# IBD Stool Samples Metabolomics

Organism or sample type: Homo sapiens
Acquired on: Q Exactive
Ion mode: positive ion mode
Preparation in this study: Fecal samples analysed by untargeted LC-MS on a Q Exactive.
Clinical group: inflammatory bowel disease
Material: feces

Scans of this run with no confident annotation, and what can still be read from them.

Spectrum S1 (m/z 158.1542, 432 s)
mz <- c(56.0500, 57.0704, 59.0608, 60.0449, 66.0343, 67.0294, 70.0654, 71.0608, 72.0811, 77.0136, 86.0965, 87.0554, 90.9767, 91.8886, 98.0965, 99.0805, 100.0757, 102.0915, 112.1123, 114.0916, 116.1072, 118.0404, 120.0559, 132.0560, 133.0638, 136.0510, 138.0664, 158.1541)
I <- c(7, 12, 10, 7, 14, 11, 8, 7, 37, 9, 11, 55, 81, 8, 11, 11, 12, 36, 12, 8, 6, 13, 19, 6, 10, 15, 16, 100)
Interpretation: C9H20NO+; most likely C9H19NO as [M+H]+. No structure assigned.

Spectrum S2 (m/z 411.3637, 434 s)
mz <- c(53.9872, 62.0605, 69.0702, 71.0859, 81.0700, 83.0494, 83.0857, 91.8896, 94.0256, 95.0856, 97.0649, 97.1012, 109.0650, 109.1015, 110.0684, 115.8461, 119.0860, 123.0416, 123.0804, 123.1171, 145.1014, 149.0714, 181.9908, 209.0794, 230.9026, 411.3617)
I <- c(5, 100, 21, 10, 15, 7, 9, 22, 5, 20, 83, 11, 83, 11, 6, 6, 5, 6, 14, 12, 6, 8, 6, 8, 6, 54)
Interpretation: Ion formula probably C29H47O+.
Peak formulas, by exact mass: 69.0702 = C5H9+; 71.0859 = C5H11+; 81.0700 = C6H9+; 83.0494 = C5H7O+; 83.0857 = C6H11+; 95.0856 = C7H11+; 97.0649 = C6H9O+; 97.1012 = C7H13+; 109.0650 = C7H9O+; 109.1015 = C8H13+; 119.0860 = C9H11+; 123.0804 = C8H11O+; 123.1171 = C9H15+; 145.1014 = C11H13+; 411.3617 = precursor
Ranked candidates for C29H46O [M+H]+: Stigmasta-4,22-dien-3-one, CCC(C=CC(C)C1CCC2C3CCC4=CC(=O)CCC4(C)C3CCC12C)C(C)C (0.20); C=C(CCC(C)C1CCC2C3CCC4=CC(=O)CCC4(C)C3CCC12C)C(C)(C)C (0.05); C=C(CCC(C)C1CCC2C3CCC4=CC(=O)CCC4(C)C3CCC12C)C(C)CC (0.04); not listed (0.71)

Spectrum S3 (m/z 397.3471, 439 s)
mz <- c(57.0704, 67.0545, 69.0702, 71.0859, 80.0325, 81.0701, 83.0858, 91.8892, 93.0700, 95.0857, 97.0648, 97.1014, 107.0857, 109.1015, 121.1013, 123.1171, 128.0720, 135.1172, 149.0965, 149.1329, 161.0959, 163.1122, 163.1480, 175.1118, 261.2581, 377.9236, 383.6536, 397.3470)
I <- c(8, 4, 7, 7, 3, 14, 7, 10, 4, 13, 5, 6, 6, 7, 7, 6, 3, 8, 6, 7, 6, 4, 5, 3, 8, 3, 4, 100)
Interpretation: C28H45O+; most likely C28H44O as [M+H]+. No structure assigned.
Peak formulas, by exact mass: 57.0704 = C4H9+; 67.0545 = C5H7+; 69.0702 = C5H9+; 71.0859 = C5H11+; 81.0701 = C6H9+; 83.0858 = C6H11+; 93.0700 = C7H9+; 95.0857 = C7H11+; 97.0648 = C6H9O+; 97.1014 = C7H13+; 107.0857 = C8H11+; 109.1015 = C8H13+; 121.1013 = C9H13+; 123.1171 = C9H15+; 135.1172 = C10H15+; 149.0965 = C10H13O+; 149.1329 = C11H17+; 161.0959 = C11H13O+; 163.1122 = C11H15O+; 163.1480 = C12H19+; 175.1118 = C12H15O+; 261.2581 = C19H33+; 397.3470 = precursor
Ranked candidates for C28H44O [M+H]+: campesta-3,5-dien-7-one, CC(C)C(C)CCC(C)C1CCC2C3C(=O)C=C4C=CCCC4(C)C3CCC12C (0.10); not listed (0.90)

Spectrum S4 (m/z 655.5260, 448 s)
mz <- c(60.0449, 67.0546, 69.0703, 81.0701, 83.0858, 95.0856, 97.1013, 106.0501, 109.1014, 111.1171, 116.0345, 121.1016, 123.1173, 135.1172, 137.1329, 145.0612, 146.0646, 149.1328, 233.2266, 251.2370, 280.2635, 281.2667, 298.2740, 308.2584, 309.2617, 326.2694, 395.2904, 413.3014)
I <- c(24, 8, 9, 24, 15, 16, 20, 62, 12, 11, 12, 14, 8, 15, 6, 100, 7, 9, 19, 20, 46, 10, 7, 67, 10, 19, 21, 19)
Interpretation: C37H71N2O7+; most likely C37H70N2O7 as [M+H]+. No structure assigned.
Peak formulas, by exact mass: 60.0449 = C2H6NO+; 67.0546 = C5H7+; 69.0703 = C5H9+; 81.0701 = C6H9+; 83.0858 = C6H11+; 95.0856 = C7H11+; 97.1013 = C7H13+; 106.0501 = C3H8NO3+; 109.1014 = C8H13+; 111.1171 = C8H15+; 116.0345 = C4H6NO3+; 121.1016 = C9H13+; 123.1173 = C9H15+; 135.1172 = C10H15+; 137.1329 = C10H17+; 145.0612 = C5H9N2O3+; 149.1328 = C11H17+; 233.2266 = C17H29+; 251.2370 = C17H31O+; 280.2635 = C18H34NO+; 298.2740 = C18H36NO2+; 308.2584 = C19H34NO2+; 326.2694 = C19H36NO3+; 395.2904 = C22H39N2O4+; 413.3014 = C22H41N2O5+
Ranked candidates for C37H70N2O7 [M+H]+: CC(C)CCCCCCCCCCCC(=O)OC(CCCCCCCCCCCC(C)C)CC(=O)NCC(=O)NC(CO)C(=O)O (0.30); NAGlySer 15:0/17:0, CCCCCCCCCCCCCCC(=O)OC(CCCCCCCC)CCCCCCCC(=O)NCC(=O)NC(CO)C(=O)O (0.03); not listed (0.67)

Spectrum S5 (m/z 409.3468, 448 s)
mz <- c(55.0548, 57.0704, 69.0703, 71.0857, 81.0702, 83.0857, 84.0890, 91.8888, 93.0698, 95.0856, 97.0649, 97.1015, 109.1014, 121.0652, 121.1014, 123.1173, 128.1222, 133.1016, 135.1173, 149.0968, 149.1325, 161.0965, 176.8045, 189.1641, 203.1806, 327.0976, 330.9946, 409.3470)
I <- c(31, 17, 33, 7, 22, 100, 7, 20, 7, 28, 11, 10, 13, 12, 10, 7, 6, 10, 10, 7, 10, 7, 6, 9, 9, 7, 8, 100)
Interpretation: [M+H]+ of C29H44O; best candidate, uncertain: CCC(C=CC(C)C1CCC2C3CCC4=CC(=O)C=CC4(C)C3CCC12C)C(C)C. Class: Steroids and steroid derivatives.
Peak formulas, by exact mass: 55.0548 = C4H7+; 57.0704 = C4H9+; 69.0703 = C5H9+; 71.0857 = C5H11+; 81.0702 = C6H9+; 83.0857 = C6H11+; 93.0698 = C7H9+; 95.0856 = C7H11+; 97.0649 = C6H9O+; 97.1015 = C7H13+; 109.1014 = C8H13+; 121.0652 = C8H9O+; 121.1014 = C9H13+; 123.1173 = C9H15+; 133.1016 = C10H13+; 135.1173 = C10H15+; 149.0968 = C10H13O+; 149.1325 = C11H17+; 161.0965 = C11H13O+; 189.1641 = C14H21+; 203.1806 = C15H23+; 409.3470 = precursor
Ranked candidates for C29H44O [M+H]+: CCC(C=CC(C)C1CCC2C3CCC4=CC(=O)C=CC4(C)C3CCC12C)C(C)C (0.56); CCC(C=CC(C)C1CCC2C3CC(=O)C4=CC=CCC4(C)C3CCC12C)C(C)C (0.06); CCC(C=CC(C)C1CCC2C3CCC4=CC=CC(=O)C4(C)C3CCC12C)C(C)C (0.05); not listed (0.33)

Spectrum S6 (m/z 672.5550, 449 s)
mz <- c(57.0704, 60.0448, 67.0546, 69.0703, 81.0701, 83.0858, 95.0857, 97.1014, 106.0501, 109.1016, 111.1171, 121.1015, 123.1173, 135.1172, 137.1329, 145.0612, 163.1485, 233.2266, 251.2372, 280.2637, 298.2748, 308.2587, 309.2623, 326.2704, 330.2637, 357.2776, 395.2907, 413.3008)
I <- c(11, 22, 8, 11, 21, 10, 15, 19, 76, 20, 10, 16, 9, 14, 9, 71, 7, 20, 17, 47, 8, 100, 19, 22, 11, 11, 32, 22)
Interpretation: [M+NH4]+ of C37H70N2O7; a weak lead is CC(C)CCCCCCCCCCCC(=O)OC(CCCCCCCCCCCC(C)C)CC(=O)NCC(=O)NC(CO)C(=O)O or something close to it. Class: Carboxylic acids and derivatives.
Peak formulas, by exact mass: 57.0704 = C4H9+; 60.0448 = C2H6NO+; 67.0546 = C5H7+; 69.0703 = C5H9+; 81.0701 = C6H9+; 83.0858 = C6H11+; 95.0857 = C7H11+; 97.1014 = C7H13+; 106.0501 = C3H8NO3+; 109.1016 = C8H13+; 111.1171 = C8H15+; 121.1015 = C9H13+; 123.1173 = C9H15+; 135.1172 = C10H15+; 137.1329 = C10H17+; 145.0612 = C5H9N2O3+; 163.1485 = C12H19+; 233.2266 = C17H29+; 251.2372 = C17H31O+; 280.2637 = C18H34NO+; 298.2748 = C18H36NO2+; 308.2587 = C19H34NO2+; 326.2704 = C19H36NO3+; 330.2637 = C18H36NO4+; 357.2776 = C22H35N3O+•; 413.3008 = C22H41N2O5+
Ranked candidates for C37H70N2O7 [M+NH4]+: CC(C)CCCCCCCCCCCC(=O)OC(CCCCCCCCCCCC(C)C)CC(=O)NCC(=O)NC(CO)C(=O)O (0.20); not listed (0.80)

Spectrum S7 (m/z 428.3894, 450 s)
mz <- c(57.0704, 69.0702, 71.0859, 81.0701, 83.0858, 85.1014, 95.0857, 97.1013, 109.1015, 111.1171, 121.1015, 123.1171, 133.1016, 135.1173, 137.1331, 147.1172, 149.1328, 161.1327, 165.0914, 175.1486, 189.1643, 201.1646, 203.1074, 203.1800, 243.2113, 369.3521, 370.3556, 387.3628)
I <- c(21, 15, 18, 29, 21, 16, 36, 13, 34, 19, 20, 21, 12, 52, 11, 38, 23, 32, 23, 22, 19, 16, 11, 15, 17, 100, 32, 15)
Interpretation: Ion formula probably C29H50NO+.
Peak formulas, by exact mass: 57.0704 = C4H9+; 69.0702 = C5H9+; 71.0859 = C5H11+; 81.0701 = C6H9+; 83.0858 = C6H11+; 85.1014 = C6H13+; 95.0857 = C7H11+; 97.1013 = C7H13+; 109.1015 = C8H13+; 111.1171 = C8H15+; 121.1015 = C9H13+; 123.1171 = C9H15+; 133.1016 = C10H13+; 135.1173 = C10H15+; 137.1331 = C10H17+; 147.1172 = C11H15+; 149.1328 = C11H17+; 161.1327 = C12H17+; 175.1486 = C13H19+; 189.1643 = C14H21+; 201.1646 = C15H21+; 203.1800 = C15H23+; 243.2113 = C18H27+; 369.3521 = C27H45+; 387.3628 = C27H47O+

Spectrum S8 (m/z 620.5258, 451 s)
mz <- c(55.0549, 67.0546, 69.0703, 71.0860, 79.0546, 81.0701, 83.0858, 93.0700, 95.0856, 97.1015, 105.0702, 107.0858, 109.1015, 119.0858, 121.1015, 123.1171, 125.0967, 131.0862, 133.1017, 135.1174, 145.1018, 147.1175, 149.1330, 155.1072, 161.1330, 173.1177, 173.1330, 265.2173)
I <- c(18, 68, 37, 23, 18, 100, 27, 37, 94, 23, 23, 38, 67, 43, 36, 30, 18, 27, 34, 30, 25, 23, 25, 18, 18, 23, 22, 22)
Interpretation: Ion formula probably C38H70NO5+.
Peak formulas, by exact mass: 55.0549 = C4H7+; 67.0546 = C5H7+; 69.0703 = C5H9+; 71.0860 = C5H11+; 79.0546 = C6H7+; 81.0701 = C6H9+; 83.0858 = C6H11+; 93.0700 = C7H9+; 95.0856 = C7H11+; 97.1015 = C7H13+; 105.0702 = C8H9+; 107.0858 = C8H11+; 109.1015 = C8H13+; 119.0858 = C9H11+; 121.1015 = C9H13+; 123.1171 = C9H15+; 125.0967 = C8H13O+; 131.0862 = C10H11+; 133.1017 = C10H13+; 135.1174 = C10H15+; 145.1018 = C11H13+; 147.1175 = C11H15+; 149.1330 = C11H17+; 155.1072 = C9H15O2+; 161.1330 = C12H17+; 173.1177 = C9H17O3+; 173.1330 = C13H17+; 265.2173 = C17H29O2+

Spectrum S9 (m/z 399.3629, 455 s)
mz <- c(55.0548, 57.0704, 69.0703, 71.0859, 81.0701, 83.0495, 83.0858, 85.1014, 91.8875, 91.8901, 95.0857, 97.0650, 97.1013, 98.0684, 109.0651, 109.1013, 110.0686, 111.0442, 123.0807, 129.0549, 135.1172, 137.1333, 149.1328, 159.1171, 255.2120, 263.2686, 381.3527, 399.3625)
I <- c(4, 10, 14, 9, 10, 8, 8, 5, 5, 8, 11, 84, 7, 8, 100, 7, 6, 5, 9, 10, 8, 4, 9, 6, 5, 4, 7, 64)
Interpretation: [M+H]+ of C28H46O; best candidate, uncertain: campest-4-en-3-one, CC(C)C(C)CCC(C)C1CCC2C3CCC4=CC(=O)CCC4(C)C3CCC12C. Class: Steroids and steroid derivatives.
Peak formulas, by exact mass: 55.0548 = C4H7+; 57.0704 = C4H9+; 69.0703 = C5H9+; 71.0859 = C5H11+; 81.0701 = C6H9+; 83.0495 = C5H7O+; 83.0858 = C6H11+; 85.1014 = C6H13+; 95.0857 = C7H11+; 97.0650 = C6H9O+; 97.1013 = C7H13+; 109.0651 = C7H9O+; 109.1013 = C8H13+; 123.0807 = C8H11O+; 135.1172 = C10H15+; 137.1333 = C10H17+; 149.1328 = C11H17+; 159.1171 = C12H15+; 255.2120 = C19H27+; 381.3527 = C28H45+; 399.3625 = precursor
Ranked candidates for C28H46O [M+H]+: campest-4-en-3-one, CC(C)C(C)CCC(C)C1CCC2C3CCC4=CC(=O)CCC4(C)C3CCC12C (0.66); CCC(C)CCCC(C)C1CCC2C3CCC4=CC(=O)CCC4(C)C3CCC12C (0.03); not listed (0.31)

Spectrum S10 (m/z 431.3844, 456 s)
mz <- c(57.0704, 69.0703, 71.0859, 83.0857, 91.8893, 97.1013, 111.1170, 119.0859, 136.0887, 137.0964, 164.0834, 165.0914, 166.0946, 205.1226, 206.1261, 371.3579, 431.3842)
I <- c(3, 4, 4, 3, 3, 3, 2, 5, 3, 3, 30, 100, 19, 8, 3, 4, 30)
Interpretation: Ranked ion formulas (unconfirmed): C24H51N2O4+ 0.64. Assuming C24H51N2O4+: fragment formulas: 205.1226 C13H17O2+, 165.0914 C10H13O2+, 119.0859 C9H11+.

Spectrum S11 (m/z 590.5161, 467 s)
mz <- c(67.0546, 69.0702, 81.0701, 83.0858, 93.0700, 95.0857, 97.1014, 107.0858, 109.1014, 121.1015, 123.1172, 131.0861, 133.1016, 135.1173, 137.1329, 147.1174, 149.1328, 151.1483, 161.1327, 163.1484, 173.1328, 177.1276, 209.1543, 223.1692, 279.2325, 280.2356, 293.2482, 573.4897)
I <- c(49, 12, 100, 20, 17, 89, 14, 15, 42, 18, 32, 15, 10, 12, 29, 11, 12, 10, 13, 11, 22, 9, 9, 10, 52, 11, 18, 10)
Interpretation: C37H68NO4+; most likely C37H64O4 as [M+NH4]+. No structure assigned.
Peak formulas, by exact mass: 67.0546 = C5H7+; 69.0702 = C5H9+; 81.0701 = C6H9+; 83.0858 = C6H11+; 93.0700 = C7H9+; 95.0857 = C7H11+; 97.1014 = C7H13+; 107.0858 = C8H11+; 109.1014 = C8H13+; 121.1015 = C9H13+; 123.1172 = C9H15+; 131.0861 = C10H11+; 133.1016 = C10H13+; 135.1173 = C10H15+; 137.1329 = C10H17+; 147.1174 = C11H15+; 149.1328 = C11H17+; 151.1483 = C11H19+; 161.1327 = C12H17+; 163.1484 = C12H19+; 173.1328 = C13H17+; 177.1276 = C12H17O+; 209.1543 = C13H21O2+; 223.1692 = C14H23O2+; 279.2325 = C18H31O2+; 293.2482 = C19H33O2+; 573.4897 = C37H65O4+

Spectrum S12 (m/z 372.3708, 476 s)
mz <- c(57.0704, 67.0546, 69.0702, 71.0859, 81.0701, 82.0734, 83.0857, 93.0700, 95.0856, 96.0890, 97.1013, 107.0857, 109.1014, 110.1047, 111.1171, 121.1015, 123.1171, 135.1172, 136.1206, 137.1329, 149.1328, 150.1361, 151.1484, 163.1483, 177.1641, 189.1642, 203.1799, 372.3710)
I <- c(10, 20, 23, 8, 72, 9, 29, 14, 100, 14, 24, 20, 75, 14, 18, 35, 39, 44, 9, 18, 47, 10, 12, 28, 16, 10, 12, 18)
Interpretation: Ion formula C27H47+; adduct and structure open. Class: Steroids and steroid derivatives. What was isolated is the M+1 isotope of that ion.

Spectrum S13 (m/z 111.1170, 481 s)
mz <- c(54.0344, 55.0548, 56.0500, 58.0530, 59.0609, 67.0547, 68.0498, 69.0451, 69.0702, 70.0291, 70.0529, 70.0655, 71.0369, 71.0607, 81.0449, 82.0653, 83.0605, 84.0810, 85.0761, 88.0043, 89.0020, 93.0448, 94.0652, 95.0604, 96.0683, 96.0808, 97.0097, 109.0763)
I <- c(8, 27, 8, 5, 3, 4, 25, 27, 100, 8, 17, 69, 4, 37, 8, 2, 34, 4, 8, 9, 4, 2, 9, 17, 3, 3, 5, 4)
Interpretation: Precursor loses C3H6 to 69.0702, C4H8 to 55.0548. Low-mass fragments fit 69.0702 C5H9+, 55.0548 C4H7+.

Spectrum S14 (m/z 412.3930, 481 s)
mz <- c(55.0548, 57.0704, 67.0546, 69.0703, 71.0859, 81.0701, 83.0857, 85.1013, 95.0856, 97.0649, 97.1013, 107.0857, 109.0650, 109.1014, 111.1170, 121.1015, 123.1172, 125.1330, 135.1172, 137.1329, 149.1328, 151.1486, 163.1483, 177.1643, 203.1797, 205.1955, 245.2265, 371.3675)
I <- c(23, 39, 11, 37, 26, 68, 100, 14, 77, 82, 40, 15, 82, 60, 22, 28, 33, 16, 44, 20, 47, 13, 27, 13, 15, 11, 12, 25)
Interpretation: Low-mass fragments fit 163.1483 C12H19+, 151.1486 C11H19+, 149.1328 C11H17+, 137.1329 C10H17+, 135.1172 C10H15+, 125.1330 C9H17+, 123.1172 C9H15+, 121.1015 C9H13+, 111.1170 C8H15+, 109.1014 C8H13+, 109.0650 C7H9O+, 107.0857 C8H11+, 97.1013 C7H13+, 97.0649 C6H9O+, 95.0856 C7H11+, 85.1013 C6H13+, 83.0857 C6H11+, 81.0701 C6H9+, 71.0859 C5H11+, 69.0703 C5H9+, 67.0546 C5H7+, 57.0704 C4H9+, 55.0548 C4H7+.

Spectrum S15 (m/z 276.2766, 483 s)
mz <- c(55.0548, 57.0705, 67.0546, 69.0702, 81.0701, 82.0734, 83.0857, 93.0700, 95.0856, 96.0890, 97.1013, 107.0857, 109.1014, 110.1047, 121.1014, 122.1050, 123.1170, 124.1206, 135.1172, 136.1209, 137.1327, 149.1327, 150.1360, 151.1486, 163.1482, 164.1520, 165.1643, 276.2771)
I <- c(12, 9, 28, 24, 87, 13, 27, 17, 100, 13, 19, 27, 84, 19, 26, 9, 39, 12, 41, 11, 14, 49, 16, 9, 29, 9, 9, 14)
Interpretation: Low-mass fragments fit 69.0702 C5H9+, 67.0546 C5H7+, 57.0705 C4H9+, 55.0548 C4H7+.

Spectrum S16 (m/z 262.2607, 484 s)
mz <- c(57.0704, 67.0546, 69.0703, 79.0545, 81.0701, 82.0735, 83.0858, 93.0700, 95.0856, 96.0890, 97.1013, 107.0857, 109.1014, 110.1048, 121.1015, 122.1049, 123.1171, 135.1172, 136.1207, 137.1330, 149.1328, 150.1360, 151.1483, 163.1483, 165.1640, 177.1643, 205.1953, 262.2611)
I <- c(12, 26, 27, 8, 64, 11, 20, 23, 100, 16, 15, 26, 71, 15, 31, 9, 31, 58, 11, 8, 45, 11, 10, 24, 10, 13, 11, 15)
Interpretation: Low-mass fragments fit 57.0704 C4H9+.

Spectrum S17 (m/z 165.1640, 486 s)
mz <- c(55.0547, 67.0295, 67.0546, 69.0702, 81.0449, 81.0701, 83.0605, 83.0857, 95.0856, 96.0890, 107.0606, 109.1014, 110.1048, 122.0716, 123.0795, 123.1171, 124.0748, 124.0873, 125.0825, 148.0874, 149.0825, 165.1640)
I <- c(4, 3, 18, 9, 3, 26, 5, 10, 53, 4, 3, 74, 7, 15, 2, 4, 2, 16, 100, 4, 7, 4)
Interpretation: Ion formula C12H21+; adduct and structure open.
Peak formulas, by exact mass: 67.0546 = C5H7+; 69.0702 = C5H9+; 81.0701 = C6H9+; 83.0857 = C6H11+; 95.0856 = C7H11+; 109.1014 = C8H13+; 123.1171 = C9H15+; 165.1640 = precursor

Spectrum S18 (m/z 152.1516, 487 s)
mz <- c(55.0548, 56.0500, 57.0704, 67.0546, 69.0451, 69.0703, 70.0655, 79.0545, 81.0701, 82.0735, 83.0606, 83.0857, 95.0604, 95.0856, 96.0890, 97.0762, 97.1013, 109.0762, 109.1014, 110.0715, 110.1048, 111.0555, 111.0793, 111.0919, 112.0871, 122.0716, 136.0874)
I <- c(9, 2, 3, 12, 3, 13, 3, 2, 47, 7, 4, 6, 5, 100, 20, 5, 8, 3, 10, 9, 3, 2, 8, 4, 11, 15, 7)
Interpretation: Not annotated.

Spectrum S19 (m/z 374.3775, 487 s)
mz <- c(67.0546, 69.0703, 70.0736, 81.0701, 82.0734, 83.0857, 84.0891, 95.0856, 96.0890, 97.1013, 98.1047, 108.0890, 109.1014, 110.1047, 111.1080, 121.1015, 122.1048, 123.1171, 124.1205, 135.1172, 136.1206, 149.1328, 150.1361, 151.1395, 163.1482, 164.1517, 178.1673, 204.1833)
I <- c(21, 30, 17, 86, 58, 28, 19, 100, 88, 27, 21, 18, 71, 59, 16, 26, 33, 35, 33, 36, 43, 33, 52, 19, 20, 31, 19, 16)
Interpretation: Low-mass fragments fit 163.1482 C12H19+, 149.1328 C11H17+, 135.1172 C10H15+, 123.1171 C9H15+, 121.1015 C9H13+, 109.1014 C8H13+, 97.1013 C7H13+, 95.0856 C7H11+, 83.0857 C6H11+, 81.0701 C6H9+, 69.0703 C5H9+, 67.0546 C5H7+.

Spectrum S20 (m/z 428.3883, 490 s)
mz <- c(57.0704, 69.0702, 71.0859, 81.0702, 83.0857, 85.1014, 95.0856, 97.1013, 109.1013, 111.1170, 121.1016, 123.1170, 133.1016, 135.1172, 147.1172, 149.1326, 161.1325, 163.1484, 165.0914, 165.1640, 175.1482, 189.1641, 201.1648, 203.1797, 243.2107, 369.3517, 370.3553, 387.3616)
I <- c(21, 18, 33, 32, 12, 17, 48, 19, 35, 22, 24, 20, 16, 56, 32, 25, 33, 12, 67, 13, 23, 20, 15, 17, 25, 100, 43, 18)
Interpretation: Ion formula probably C29H50NO+.
Peak formulas, by exact mass: 57.0704 = C4H9+; 69.0702 = C5H9+; 71.0859 = C5H11+; 81.0702 = C6H9+; 83.0857 = C6H11+; 85.1014 = C6H13+; 95.0856 = C7H11+; 97.1013 = C7H13+; 109.1013 = C8H13+; 111.1170 = C8H15+; 121.1016 = C9H13+; 123.1170 = C9H15+; 133.1016 = C10H13+; 135.1172 = C10H15+; 147.1172 = C11H15+; 149.1326 = C11H17+; 161.1325 = C12H17+; 163.1484 = C12H19+; 165.1640 = C12H21+; 175.1482 = C13H19+; 189.1641 = C14H21+; 201.1648 = C15H21+; 203.1797 = C15H23+; 243.2107 = C18H27+; 369.3517 = C27H45+; 387.3616 = C27H47O+

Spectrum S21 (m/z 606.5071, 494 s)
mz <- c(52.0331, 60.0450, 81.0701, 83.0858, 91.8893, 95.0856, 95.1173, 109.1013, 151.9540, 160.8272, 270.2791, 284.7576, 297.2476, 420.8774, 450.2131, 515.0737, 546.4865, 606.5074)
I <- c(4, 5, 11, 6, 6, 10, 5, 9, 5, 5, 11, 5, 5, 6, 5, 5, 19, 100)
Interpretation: Ion formula probably C35H69NNaO5+.
Peak formulas, by exact mass: 60.0450 = C2H6NO+; 81.0701 = C6H9+; 83.0858 = C6H11+; 95.0856 = C7H11+; 109.1013 = C8H13+; 270.2791 = C17H36NO+; 546.4865 = C33H65NNaO3+; 606.5074 = precursor
